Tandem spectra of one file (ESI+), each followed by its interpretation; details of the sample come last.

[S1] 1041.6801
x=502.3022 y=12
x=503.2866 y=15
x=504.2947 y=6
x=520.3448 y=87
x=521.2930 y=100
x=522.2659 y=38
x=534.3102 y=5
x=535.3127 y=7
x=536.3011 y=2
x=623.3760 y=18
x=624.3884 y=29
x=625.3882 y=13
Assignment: Best ion formula, uncertain: C52H101N2O14P2+. The selected precursor is its M+2 isotope peak. Retention 413 s.

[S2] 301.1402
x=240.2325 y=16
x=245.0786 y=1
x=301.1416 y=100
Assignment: Ion formula C16H22NaO4+; adduct and structure open. This ion alone may not settle the call. Retention 418 s.

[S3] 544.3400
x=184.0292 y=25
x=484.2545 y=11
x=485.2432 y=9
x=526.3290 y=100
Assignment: Best ion formula, uncertain: C28H51NO7P+. A better scan would help confirm this. (p = 0.68). Retention 421 s.

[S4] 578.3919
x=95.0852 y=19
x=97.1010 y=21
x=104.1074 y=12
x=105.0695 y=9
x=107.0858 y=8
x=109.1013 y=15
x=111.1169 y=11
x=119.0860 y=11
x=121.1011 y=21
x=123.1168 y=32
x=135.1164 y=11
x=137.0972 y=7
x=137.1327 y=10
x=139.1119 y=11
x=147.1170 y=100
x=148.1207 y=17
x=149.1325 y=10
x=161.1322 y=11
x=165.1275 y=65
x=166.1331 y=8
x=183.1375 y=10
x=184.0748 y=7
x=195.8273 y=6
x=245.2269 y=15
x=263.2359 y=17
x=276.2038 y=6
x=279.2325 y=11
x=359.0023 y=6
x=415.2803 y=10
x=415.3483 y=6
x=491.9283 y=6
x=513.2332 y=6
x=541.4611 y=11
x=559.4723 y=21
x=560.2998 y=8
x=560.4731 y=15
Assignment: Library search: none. No confident formula. By mass alone: 165.1275 C11H17O+, 147.1170 C11H15+, 123.1168 C9H15+, 121.1011 C9H13+, 97.1010 C7H13+. Retention 423 s.

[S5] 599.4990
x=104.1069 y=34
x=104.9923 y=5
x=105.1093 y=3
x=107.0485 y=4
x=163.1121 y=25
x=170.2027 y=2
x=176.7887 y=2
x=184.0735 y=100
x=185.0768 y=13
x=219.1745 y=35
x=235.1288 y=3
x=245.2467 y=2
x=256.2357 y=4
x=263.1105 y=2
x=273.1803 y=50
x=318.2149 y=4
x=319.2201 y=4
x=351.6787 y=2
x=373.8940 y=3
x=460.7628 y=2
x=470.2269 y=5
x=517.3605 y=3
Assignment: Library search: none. No confident formula. By mass alone: 163.1121 C11H15O+, 104.1069 C5H14NO+. Commonly read as 104.1069 (choline), though other structures fit. Retention 433 s.

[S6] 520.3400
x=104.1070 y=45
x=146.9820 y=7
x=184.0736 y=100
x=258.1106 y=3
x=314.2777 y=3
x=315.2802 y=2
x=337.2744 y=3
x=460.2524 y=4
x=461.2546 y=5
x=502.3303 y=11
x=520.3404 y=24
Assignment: Assigned ions: 502.3303 C26H49NO6P+, 184.0736 C5H15NO4P+, 104.1070 C5H14NO+. Ion C26H51NO7P+, likely [M+H]+ of C26H50NO7P; structure open. Likely class: Glycerophospholipids. (p = 0.96). Retention 436 s.

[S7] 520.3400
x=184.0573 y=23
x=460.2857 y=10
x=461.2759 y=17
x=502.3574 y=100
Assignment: Best ion formula, uncertain: C26H51NO7P+. A better scan would help confirm this. Some main peaks are unassigned, so the spectrum may be mixed. Retention 437 s.

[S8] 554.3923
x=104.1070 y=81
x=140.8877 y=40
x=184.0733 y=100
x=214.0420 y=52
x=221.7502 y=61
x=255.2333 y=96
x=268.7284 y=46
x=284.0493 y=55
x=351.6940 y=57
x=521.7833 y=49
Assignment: Best ion formula, uncertain: C26H57N3O7P+. A better scan would help confirm this. Retention 439 s.

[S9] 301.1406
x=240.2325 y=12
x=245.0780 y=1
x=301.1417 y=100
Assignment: Ion formula C16H22NaO4+; adduct and structure open. This ion alone may not settle the call. Retention 442 s.

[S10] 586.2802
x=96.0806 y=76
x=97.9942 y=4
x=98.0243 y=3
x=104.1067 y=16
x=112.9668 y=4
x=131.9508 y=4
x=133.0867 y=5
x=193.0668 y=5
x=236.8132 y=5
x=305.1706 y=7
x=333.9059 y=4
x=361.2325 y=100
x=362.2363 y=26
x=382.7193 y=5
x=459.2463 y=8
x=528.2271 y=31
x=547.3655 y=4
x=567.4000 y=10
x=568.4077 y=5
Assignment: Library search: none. No confident formula. By mass alone: 104.1067 C5H14NO+, 96.0806 C6H10N+. Commonly read as 104.1067 (choline), though other structures fit. Retention 444 s.

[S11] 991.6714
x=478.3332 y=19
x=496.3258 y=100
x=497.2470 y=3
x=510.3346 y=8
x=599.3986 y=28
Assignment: Ion formula C48H101N2O14P2+; adduct and structure open. A better scan would help confirm this. (p = 0.96). Retention 452 s.

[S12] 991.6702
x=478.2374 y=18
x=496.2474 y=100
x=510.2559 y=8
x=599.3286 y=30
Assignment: Ion formula C48H101N2O14P2+; adduct and structure open. A better scan would help confirm this. Retention 461 s.

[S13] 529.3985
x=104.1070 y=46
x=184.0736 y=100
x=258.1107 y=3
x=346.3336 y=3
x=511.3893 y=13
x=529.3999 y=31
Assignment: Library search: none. Tentative formulas, best first: C32H53N2O4+ 0.81; C25H58N2O7P+ 0.18. The first would be C32H52N2O4 as [M+H]+. If C32H53N2O4+: assigned ions: 511.3893 C32H51N2O3+, 104.1070 C5H14NO+. Precursor loses H2O to 511.3893. Retention 462 s.

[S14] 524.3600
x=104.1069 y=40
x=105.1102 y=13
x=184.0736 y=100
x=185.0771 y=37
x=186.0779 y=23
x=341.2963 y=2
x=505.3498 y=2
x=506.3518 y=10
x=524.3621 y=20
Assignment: Best ion formula, uncertain: C26H53NO7P+. The selected precursor is its M+2 isotope peak. (p = 0.83). Retention 466 s.

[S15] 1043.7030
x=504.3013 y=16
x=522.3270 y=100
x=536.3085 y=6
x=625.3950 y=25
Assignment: Ion formula C52H105N2O14P2+; adduct and structure open. A better scan would help confirm this. Some main peaks are unassigned, so the spectrum may be mixed. Retention 470 s.

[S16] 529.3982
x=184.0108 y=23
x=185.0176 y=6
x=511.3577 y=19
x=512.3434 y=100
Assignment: Best ion formula, uncertain: C32H53N2O4+. A better scan would help confirm this. Some main peaks are unassigned, so the spectrum may be mixed. Retention 472 s.

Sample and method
Organism or sample type: Homo sapiens
Instrument: LTQ Velos ETD
Method: LC-MS/MS lipidomics, positive mode
Material: blood plasma
Clinical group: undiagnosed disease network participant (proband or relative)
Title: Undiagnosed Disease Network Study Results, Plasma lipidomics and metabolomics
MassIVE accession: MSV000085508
